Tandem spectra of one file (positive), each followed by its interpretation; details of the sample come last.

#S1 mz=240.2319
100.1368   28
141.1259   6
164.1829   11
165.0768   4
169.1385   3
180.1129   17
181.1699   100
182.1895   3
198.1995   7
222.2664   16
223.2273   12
Best ion formula, uncertain: C15H30NO+. This scan alone may not settle the call. Some main peaks are unassigned, so the spectrum may be mixed. RT 86.9 min.

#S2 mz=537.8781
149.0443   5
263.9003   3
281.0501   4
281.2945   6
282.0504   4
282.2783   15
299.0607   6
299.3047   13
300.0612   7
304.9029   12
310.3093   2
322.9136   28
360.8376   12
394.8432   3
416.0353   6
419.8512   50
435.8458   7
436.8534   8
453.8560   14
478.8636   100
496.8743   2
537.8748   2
Reads as inorganic or metal-containing ion. RT 87.1 min.

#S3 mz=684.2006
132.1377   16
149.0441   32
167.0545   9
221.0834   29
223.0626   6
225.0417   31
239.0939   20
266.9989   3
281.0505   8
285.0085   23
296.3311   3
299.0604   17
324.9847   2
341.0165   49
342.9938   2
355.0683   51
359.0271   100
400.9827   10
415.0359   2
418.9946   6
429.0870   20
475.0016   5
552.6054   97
Reads as siloxane background ion. RT 85.9 min.

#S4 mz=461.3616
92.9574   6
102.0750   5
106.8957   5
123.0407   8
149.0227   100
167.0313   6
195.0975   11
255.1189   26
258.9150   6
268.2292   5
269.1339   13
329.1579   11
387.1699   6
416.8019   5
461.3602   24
Best ion formula, uncertain: C29H49O4+. This scan alone may not settle the call. RT 87.8 min.
Peak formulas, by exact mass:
  m/z 461.3602 C29H49O4+ (precursor)
  m/z 149.0227 C8H5O3+
Structure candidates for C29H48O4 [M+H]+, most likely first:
  1-O-decyl 2-O-undecyl benzene-1,2-dicarboxylate, CCCCCCCCCCCOC(=O)c1ccccc1C(=O)OCCCCCCCCCC (12%)
  1-O-decyl 2-O-(9-methyldecyl) benzene-1,2-dicarboxylate, CCCCCCCCCCOC(=O)c1ccccc1C(=O)OCCCCCCCCC(C)C (6%)
  2-O-(8-methylnonyl) 1-O-undecyl benzene-1,2-dicarboxylate, CCCCCCCCCCCOC(=O)c1ccccc1C(=O)OCCCCCCCC(C)C (4%)
  2-O-hexan-3-yl 1-O-pentadecyl benzene-1,2-dicarboxylate, CCCCCCCCCCCCCCCOC(=O)c1ccccc1C(=O)OC(CC)CCC (3%)
  1-O-octyl 2-O-tridecyl benzene-1,2-dicarboxylate, CCCCCCCCCCCCCOC(=O)c1ccccc1C(=O)OCCCCCCCC (3%)
  something else (72%)

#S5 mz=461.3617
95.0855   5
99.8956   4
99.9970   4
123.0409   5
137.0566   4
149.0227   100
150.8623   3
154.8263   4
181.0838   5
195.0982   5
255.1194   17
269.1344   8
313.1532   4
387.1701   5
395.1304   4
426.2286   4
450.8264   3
Best ion formula, uncertain: C29H49O4+. This scan alone may not settle the call. RT 86.7 min.
Peak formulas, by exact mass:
  m/z 149.0227 C8H5O3+
  m/z 95.0855 C7H11+
Structure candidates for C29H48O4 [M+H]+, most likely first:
  1-O-decyl 2-O-undecyl benzene-1,2-dicarboxylate, CCCCCCCCCCCOC(=O)c1ccccc1C(=O)OCCCCCCCCCC (14%)
  1-O-decyl 2-O-(9-methyldecyl) benzene-1,2-dicarboxylate, CCCCCCCCCCOC(=O)c1ccccc1C(=O)OCCCCCCCCC(C)C (6%)
  2-O-(8-methylnonyl) 1-O-undecyl benzene-1,2-dicarboxylate, CCCCCCCCCCCOC(=O)c1ccccc1C(=O)OCCCCCCCC(C)C (4%)
  something else (76%)

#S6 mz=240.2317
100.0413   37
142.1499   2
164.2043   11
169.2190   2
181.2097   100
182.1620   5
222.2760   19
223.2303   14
Best ion formula, uncertain: C15H30NO+. This scan alone may not settle the call. Some main peaks are unassigned, so the spectrum may be mixed. RT 88.0 min.

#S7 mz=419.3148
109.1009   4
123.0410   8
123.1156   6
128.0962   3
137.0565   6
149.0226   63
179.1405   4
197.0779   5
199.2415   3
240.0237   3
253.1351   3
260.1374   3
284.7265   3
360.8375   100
Ion C26H43O4+, likely [M+H]+ of C26H42O4; structure open. RT 87.2 min.

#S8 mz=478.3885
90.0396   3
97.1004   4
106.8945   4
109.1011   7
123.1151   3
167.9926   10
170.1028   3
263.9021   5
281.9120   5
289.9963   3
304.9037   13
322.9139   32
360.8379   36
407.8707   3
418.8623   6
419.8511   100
Best ion formula, uncertain: C29H52NO4+. This scan alone may not settle the call. Some main peaks are unassigned, so the spectrum may be mixed. RT 87.3 min.

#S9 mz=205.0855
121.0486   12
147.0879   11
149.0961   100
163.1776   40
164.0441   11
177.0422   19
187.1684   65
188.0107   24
Best ion formula, uncertain: C12H13O3+. Some main peaks are unassigned, so the spectrum may be mixed. RT 87.4 min.

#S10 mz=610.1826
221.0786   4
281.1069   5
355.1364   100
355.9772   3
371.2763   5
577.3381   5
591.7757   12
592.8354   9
Reads as siloxane background ion. This scan alone may not settle the call. RT 87.9 min.

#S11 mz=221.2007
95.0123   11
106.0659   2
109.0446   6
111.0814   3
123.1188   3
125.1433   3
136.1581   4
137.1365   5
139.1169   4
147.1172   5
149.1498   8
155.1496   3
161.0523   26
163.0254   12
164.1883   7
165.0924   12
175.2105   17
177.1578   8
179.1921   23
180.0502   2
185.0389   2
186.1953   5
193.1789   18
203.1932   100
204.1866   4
Low-mass fragments fit 147.1172 C11H15+. RT 87.1 min.

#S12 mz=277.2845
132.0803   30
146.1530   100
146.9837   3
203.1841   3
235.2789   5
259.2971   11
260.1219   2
Low-mass fragments fit 146.1530 C8H20NO+. RT 86.8 min.

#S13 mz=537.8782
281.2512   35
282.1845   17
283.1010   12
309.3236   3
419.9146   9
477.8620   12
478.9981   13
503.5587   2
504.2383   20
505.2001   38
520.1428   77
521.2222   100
Reads as inorganic or metal-containing ion. This scan alone may not settle the call. RT 86.1 min.

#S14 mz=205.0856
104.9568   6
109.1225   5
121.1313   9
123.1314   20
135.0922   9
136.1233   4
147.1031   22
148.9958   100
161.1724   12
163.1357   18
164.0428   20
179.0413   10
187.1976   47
Best ion formula, uncertain: C12H13O3+. This scan alone may not settle the call. Some main peaks are unassigned, so the spectrum may be mixed. RT 86.3 min.

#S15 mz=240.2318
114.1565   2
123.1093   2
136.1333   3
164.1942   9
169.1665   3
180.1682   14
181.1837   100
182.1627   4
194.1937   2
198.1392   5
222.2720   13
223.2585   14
Best ion formula, uncertain: C15H30NO+. This scan alone may not settle the call. RT 85.8 min.

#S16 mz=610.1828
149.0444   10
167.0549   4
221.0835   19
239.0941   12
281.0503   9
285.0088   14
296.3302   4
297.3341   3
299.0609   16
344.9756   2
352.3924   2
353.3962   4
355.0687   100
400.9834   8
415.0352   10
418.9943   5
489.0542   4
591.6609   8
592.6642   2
Reads as siloxane background ion. RT 86.7 min.

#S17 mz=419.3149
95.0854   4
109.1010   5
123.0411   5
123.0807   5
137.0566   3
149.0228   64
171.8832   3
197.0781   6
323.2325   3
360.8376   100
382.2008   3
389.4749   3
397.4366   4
Ion C26H43O4+, likely [M+H]+ of C26H42O4; structure open. RT 86.1 min.

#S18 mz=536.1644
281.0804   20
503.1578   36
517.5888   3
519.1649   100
Reads as siloxane background ion. This scan alone may not settle the call. RT 87.3 min.

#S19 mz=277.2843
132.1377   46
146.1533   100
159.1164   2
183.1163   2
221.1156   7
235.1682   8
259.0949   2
Low-mass fragments fit 146.1533 C8H20NO+, 132.1377 C7H18NO+. RT 87.9 min.

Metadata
Organism: Homo sapiens
Acquired on: LTQ Orbitrap Velos
Treatment: mock infection (control)
Time: 0 h
Material: primary lung fibroblasts
Method: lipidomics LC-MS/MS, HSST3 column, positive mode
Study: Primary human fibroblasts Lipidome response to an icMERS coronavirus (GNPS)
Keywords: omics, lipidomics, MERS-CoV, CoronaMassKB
